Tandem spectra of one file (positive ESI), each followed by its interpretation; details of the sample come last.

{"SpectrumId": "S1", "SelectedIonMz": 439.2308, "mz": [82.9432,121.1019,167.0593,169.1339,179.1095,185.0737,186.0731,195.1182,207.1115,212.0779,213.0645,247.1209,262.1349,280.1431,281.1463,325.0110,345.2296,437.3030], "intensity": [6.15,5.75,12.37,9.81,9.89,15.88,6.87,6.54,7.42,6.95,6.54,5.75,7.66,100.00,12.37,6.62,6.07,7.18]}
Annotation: C24H31N4O4+; most likely C24H30N4O4 as [M+H]+. No structure assigned. Likely class: Carboxylic acids and derivatives. A better scan would help confirm this. (p = 0.92). Observed at 6.4 min.
Assigned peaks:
m/z 121.1019 C9H13+
m/z 167.0593 C11H7N2+
m/z 169.1339 C9H17N2O+
m/z 195.1182 C15H15+
m/z 207.1115 C11H15N2O2+
m/z 262.1349 C17H16N3+
m/z 280.1431 C17H18N3O+

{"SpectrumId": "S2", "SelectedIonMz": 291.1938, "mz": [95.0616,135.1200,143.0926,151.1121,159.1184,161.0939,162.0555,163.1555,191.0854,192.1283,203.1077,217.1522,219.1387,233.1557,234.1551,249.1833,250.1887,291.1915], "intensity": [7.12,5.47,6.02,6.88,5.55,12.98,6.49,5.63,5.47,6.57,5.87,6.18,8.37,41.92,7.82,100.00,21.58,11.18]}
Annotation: Best ion formula, uncertain: C18H27O3+. (p = 0.85). Observed at 6.4 min.
Assigned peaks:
m/z 151.1121 C10H15O+
m/z 159.1184 C12H15+
m/z 203.1077 C13H15O2+ loss of C5H12O
m/z 219.1387 C14H19O2+ loss of C4H8O
m/z 233.1557 C15H21O2+ loss of C3H6O
m/z 249.1833 C16H25O2+ loss of C2H2O

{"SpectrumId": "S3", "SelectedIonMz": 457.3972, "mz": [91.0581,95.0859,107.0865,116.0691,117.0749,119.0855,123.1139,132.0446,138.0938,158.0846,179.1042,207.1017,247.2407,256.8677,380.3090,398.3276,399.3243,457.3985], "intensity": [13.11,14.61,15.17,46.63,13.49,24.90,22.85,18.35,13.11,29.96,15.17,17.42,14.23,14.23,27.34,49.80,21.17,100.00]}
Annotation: Precursor loses C3H9N to 398.3276. Low-mass fragments fit 116.0691 C5H10NO2+, 107.0865 C8H11+. Observed at 6.5 min.

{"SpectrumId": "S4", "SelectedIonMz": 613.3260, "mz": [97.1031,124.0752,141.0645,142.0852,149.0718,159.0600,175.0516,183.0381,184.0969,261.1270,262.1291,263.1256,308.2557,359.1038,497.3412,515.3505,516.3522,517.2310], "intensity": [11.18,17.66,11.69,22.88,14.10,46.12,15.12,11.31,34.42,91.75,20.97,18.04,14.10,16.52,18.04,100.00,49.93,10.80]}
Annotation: Precursor loses H3PO4 to 515.3505. Low-mass fragments fit 97.1031 C7H13+. Observed at 6.6 min.

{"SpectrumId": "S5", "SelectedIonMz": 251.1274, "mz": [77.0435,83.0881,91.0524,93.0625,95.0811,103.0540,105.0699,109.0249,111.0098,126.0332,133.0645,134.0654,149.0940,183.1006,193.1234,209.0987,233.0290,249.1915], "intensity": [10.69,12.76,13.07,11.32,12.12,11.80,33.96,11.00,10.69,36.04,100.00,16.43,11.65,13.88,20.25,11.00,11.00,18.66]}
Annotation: Best ion formula, uncertain: C14H19O4+. Some main peaks are unassigned, so the spectrum may be mixed. Observed at 6.7 min.

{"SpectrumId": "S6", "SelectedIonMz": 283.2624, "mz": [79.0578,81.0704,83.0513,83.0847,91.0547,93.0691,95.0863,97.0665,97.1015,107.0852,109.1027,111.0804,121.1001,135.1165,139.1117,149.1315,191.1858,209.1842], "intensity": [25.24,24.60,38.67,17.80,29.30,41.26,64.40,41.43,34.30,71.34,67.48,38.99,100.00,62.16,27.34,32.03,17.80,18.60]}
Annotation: C18H35O2+; most likely C18H34O2 as [M+H]+. No structure assigned. (p = 0.82). Observed at 7.3 min.
Assigned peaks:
m/z 81.0704 C6H9+
m/z 83.0847 C6H11+
m/z 91.0547 C7H7+
m/z 93.0691 C7H9+
m/z 95.0863 C7H11+
m/z 97.0665 C6H9O+
m/z 97.1015 C7H13+
m/z 107.0852 C8H11+
m/z 109.1027 C8H13+
m/z 111.0804 C7H11O+
m/z 121.1001 C9H13+
m/z 135.1165 C10H15+
m/z 139.1117 C9H15O+
m/z 149.1315 C11H17+

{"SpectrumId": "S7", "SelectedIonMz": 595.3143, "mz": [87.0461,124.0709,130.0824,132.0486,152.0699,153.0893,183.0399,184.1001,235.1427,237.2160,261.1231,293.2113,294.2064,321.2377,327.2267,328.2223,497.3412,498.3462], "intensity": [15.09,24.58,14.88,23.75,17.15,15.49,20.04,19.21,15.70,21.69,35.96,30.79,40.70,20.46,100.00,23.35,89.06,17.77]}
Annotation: Precursor loses H3PO4 to 497.3412. Observed at 7.4 min.

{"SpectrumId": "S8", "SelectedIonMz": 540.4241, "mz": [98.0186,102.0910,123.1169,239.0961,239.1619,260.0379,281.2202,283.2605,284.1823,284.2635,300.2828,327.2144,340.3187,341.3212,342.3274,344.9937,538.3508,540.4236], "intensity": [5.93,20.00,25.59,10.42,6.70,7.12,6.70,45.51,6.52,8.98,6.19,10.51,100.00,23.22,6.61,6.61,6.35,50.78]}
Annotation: C31H58NO6+; most likely C31H57NO6 as [M+H]+. No structure assigned. Likely class: Fatty Acyls. (p = 0.75). Observed at 7.5 min.
Assigned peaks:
m/z 102.0910 C5H12NO+
m/z 123.1169 C9H15+
m/z 239.1619 C14H23O3+
m/z 283.2605 C18H35O2+
m/z 327.2144 C18H31O5+
m/z 340.3187 C21H42NO2+
m/z 540.4236 C31H58NO6+ (precursor)
Ranked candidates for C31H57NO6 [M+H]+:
CCCCCCCCCCCCCCCC(=O)OCCN1C(C)(C)CC(OC(=O)CCC(=O)O)CC1(C)C (in silico) 0.23
other 0.77

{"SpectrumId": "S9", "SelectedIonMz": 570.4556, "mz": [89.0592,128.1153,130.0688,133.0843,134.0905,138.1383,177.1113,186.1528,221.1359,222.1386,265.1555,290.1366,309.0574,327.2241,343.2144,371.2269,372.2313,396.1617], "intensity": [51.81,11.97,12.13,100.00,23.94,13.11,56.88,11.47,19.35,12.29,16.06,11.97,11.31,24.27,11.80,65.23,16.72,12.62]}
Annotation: C29H64NO9+; most likely C29H60O9 as [M+NH4]+. No structure assigned. Likely class: Organooxygen compounds. A better scan would help confirm this. (p = 0.83). Observed at 7.6 min.
Assigned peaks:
m/z 89.0592 C4H9O2+
m/z 133.0843 C6H13O3+
m/z 177.1113 C8H17O4+
m/z 221.1359 C10H21O5+
m/z 371.2269 C16H35O9+
Ranked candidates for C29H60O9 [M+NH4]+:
CCCCCCCCCCCC(C)OCCOCCOCCOCCOCCOCCOCCOCCO 0.22
CCCCCCCCCCCCCOCCOCCOCCOCCOCCOCCOCCOCCO 0.15
other 0.63

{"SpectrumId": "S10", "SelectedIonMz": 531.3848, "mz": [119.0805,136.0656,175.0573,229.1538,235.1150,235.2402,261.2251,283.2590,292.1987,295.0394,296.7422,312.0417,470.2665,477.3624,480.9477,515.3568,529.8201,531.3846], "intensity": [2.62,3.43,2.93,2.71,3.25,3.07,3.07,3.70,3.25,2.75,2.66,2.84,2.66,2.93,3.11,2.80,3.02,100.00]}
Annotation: Best ion formula, uncertain: C27H56NaO8+. Another ion of the same compound would help confirm this. Observed at 7.7 min.

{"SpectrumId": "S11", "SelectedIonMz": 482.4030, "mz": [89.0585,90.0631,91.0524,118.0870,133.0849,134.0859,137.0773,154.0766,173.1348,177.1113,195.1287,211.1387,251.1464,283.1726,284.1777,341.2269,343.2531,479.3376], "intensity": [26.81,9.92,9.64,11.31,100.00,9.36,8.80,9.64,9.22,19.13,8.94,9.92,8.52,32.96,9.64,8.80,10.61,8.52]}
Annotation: Best ion formula, uncertain: C25H56NO7+. This spectrum alone may not be enough to confirm it. (p = 0.57). Observed at 7.7 min.
Assigned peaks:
m/z 91.0524 C7H7+
m/z 251.1464 C11H23O6+
m/z 283.1726 C12H27O7+
Ranked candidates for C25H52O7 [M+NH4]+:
CCCCCCCCCCCCCOCCOCCOCCOCCOCCOCCO 0.14
CCCCCCCCCCCC(C)OCCOCCOCCOCCOCCOCCO (in silico) 0.03
other 0.83

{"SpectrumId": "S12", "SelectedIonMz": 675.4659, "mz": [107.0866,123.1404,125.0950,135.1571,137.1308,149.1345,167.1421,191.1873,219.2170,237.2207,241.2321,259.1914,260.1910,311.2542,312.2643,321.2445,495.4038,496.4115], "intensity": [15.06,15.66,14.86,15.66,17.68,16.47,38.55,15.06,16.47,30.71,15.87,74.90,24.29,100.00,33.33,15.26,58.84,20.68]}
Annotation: Precursor loses C6H12O6 to 495.4038. Low-mass fragments fit 107.0866 C8H11+. Observed at 7.8 min.

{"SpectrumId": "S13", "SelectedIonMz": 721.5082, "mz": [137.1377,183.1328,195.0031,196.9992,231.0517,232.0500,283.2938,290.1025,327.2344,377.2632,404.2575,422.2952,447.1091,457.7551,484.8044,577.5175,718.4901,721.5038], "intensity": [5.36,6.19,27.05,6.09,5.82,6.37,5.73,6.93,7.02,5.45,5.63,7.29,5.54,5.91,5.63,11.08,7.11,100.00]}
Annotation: Best ion formula, uncertain: C38H74O10P+. A better scan would help confirm this. Observed at 7.9 min.

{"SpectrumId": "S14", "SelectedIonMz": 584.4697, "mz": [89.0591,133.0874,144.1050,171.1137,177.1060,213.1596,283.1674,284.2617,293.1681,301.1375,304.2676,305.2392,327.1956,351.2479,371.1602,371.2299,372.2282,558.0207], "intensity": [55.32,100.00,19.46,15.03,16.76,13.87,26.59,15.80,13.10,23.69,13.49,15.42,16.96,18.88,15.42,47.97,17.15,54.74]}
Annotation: Best ion formula, uncertain: C30H66NO9+. A better scan would help confirm this. Observed at 8.0 min.

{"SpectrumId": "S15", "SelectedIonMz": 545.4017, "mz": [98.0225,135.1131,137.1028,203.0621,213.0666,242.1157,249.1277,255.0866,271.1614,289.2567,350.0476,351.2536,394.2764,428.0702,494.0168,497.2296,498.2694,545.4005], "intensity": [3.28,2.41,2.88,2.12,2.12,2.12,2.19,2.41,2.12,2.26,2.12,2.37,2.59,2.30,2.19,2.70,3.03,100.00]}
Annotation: Best ion formula, uncertain: C28H58NaO8+. Another ion of the same compound would help confirm this. Observed at 8.1 min.

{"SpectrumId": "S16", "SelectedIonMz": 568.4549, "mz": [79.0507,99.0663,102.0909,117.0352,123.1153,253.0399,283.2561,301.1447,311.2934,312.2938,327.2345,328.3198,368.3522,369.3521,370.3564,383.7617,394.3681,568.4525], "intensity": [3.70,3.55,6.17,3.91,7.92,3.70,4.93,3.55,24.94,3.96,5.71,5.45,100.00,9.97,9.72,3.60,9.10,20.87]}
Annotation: C33H62NO6+; most likely C33H61NO6 as [M+H]+. No structure assigned. (p = 0.80). Observed at 8.1 min.
Assigned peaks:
m/z 102.0909 C5H12NO+
m/z 123.1153 C9H15+
m/z 311.2934 C20H39O2+
m/z 328.3198 C20H42NO2+
m/z 368.3522 C23H46NO2+
m/z 394.3681 C25H48NO2+
m/z 568.4525 C33H62NO6+ (precursor)
Ranked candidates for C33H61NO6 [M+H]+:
CCCCCCCCCCCCCCCCCC(=O)OCCN1C(C)(C)CC(OC(=O)CCC(=O)O)CC1(C)C (in silico) 0.21
other 0.79

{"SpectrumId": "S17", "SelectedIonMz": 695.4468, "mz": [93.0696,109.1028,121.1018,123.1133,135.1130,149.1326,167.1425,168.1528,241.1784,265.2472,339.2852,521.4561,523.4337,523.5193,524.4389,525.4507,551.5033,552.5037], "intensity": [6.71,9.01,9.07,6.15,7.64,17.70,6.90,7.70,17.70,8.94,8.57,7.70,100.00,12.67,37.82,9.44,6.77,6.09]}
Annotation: Low-mass fragments fit 121.1018 C9H13+, 109.1028 C8H13+. Observed at 8.2 min.

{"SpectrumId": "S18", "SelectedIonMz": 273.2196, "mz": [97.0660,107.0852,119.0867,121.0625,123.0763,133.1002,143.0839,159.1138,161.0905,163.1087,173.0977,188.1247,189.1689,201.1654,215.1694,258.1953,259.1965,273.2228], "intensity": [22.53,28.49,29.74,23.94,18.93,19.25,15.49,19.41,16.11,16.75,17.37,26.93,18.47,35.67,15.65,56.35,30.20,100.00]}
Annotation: The ion is C19H29O+. A better scan would help confirm this. Observed at 8.2 min.

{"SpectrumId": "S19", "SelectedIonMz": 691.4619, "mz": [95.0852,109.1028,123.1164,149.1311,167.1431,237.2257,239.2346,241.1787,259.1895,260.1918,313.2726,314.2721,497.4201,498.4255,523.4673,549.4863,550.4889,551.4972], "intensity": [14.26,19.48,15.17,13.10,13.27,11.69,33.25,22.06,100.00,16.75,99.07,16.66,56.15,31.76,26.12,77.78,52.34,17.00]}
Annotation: Low-mass fragments fit 109.1028 C8H13+. Observed at 8.3 min.

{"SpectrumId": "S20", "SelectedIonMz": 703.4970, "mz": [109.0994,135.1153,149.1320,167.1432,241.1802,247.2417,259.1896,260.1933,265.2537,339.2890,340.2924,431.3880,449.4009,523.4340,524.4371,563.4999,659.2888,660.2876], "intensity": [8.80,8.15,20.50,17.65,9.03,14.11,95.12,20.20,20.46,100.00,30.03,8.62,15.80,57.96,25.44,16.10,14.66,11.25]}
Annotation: Precursor loses C6H12O6 to 523.4340. Observed at 8.4 min.

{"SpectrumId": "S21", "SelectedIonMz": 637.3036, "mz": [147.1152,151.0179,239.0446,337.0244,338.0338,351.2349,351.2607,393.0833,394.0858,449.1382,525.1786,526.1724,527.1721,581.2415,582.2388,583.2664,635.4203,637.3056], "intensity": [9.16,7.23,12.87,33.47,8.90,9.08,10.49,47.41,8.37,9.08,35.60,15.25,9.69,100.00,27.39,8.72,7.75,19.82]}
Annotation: Best ion formula, uncertain: C23H46N6NaO13+. (p = 0.66). Observed at 8.4 min.
Assigned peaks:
m/z 525.1786 C15H30N6NaO13+
m/z 581.2415 C19H38N6NaO13+ loss of C4H8
m/z 637.3056 C23H46N6NaO13+ (precursor)
Ranked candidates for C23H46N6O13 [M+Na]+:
Neomycin, NCC1OC(OC2C(CO)OC(OC3C(O)C(N)CC(N)C3OC3OC(CN)C(O)C(O)C3N)C2O)C(N)C(O)C1O 0.19
other 0.81

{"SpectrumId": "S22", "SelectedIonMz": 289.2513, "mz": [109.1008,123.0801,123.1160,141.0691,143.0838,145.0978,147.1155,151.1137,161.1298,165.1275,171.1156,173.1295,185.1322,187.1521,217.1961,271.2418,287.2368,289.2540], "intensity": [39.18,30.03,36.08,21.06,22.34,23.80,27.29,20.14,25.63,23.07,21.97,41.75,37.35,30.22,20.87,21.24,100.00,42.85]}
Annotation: The ion is C20H33O+. Some main peaks are unassigned, so the spectrum may be mixed. Observed at 8.7 min.

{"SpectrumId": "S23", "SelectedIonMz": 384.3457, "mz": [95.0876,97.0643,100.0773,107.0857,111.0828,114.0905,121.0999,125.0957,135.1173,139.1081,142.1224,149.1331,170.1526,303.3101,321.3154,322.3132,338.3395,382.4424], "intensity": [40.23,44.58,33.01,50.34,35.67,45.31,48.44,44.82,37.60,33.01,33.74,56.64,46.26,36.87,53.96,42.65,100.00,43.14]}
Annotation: Best ion formula, uncertain: C23H46NO3+. (p = 0.57). Observed at 8.8 min.
Assigned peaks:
m/z 97.0643 C6H9O+
m/z 100.0773 C5H10NO+
m/z 107.0857 C8H11+
m/z 114.0905 C6H12NO+
m/z 121.0999 C9H13+
m/z 125.0957 C8H13O+
m/z 135.1173 C10H15+
m/z 142.1224 C8H16NO+
m/z 149.1331 C11H17+
m/z 170.1526 C10H20NO+
m/z 321.3154 C22H41O+ loss of CH5NO2
m/z 322.3132 C21H40NO+ loss of C2H6O2
m/z 338.3395 C22H44NO+ loss of CH2O2

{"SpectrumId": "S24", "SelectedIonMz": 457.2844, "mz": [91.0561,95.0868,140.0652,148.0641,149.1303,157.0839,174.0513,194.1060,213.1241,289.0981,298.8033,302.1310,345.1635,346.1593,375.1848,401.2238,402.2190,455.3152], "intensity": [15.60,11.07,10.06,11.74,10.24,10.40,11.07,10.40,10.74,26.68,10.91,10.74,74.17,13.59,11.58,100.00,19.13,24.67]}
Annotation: Precursor loses C4H8 to 401.2238. Low-mass fragments fit 95.0868 C7H11+. Observed at 9.0 min.

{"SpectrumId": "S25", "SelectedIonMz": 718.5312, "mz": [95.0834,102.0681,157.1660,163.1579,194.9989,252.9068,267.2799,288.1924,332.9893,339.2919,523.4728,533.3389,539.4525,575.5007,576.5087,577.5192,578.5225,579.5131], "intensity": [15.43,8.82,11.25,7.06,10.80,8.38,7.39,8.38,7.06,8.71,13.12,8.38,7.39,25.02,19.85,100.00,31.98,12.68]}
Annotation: C39H77NO8P+; most likely C39H76NO8P as [M+H]+. No structure assigned. (p = 0.74). Observed at 9.2 min.
Assigned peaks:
m/z 339.2919 C21H39O3+
m/z 523.4728 C33H63O4+
m/z 576.5087 C33H71NO4P+
m/z 577.5192 C37H69O4+
m/z 579.5131 C33H72O5P+

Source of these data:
Source given for the study: environmental samples
MS platform: maXis
Preparation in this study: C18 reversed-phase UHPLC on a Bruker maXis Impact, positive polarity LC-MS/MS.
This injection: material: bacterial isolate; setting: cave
Project: Cave Bacteria Metabolic Profiling
